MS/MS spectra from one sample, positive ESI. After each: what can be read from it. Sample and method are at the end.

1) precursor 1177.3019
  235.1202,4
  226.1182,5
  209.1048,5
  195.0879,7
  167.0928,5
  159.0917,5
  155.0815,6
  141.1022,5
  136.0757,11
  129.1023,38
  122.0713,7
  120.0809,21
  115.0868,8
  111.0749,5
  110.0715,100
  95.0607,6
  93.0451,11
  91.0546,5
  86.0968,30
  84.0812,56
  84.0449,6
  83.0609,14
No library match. Formula: undetermined. Fragments with one fitting formula: 159.0917 C10H11N2+, 122.0713 C6H8N3+, 120.0809 C8H10N+, 115.0868 C5H11N2O+, 95.0607 C5H7N2+, 93.0451 C5H5N2+, 86.0968 C5H12N+, 84.0812 C5H10N+, 84.0449 C4H6NO+, 83.0609 C4H7N2+. Retention time: 2.4 min.

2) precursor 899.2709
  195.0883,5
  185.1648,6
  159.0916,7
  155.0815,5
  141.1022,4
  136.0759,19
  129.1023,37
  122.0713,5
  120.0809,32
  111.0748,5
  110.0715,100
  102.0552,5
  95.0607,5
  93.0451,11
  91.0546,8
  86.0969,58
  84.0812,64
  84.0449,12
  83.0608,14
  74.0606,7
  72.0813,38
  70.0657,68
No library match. Formula: undetermined. Fragments with one fitting formula: 159.0916 C10H11N2+, 120.0809 C8H10N+, 95.0607 C5H7N2+, 93.0451 C5H5N2+, 91.0546 C7H7+, 86.0969 C5H12N+, 84.0812 C5H10N+, 84.0449 C4H6NO+, 83.0608 C4H7N2+, 74.0606 C3H8NO+, 72.0813 C4H10N+, 70.0657 C4H8N+. Retention time: 2.4 min.

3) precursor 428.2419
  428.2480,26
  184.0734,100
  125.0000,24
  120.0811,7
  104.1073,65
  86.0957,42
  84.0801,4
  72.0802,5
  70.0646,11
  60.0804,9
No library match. Formula: undetermined. Fragments with one fitting formula: 120.0811 C8H10N+, 104.1073 C5H14NO+, 86.0957 C5H12N+, 70.0646 C4H8N+, 60.0804 C3H10N+. Retention time: 2.3 min.

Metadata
Source: Golden Syrian hamster
Mass spectrometer: Q Exactive Plus
Treatment: antibiotics
Health: infected with Leishmania donovani
Material: spleen
Method: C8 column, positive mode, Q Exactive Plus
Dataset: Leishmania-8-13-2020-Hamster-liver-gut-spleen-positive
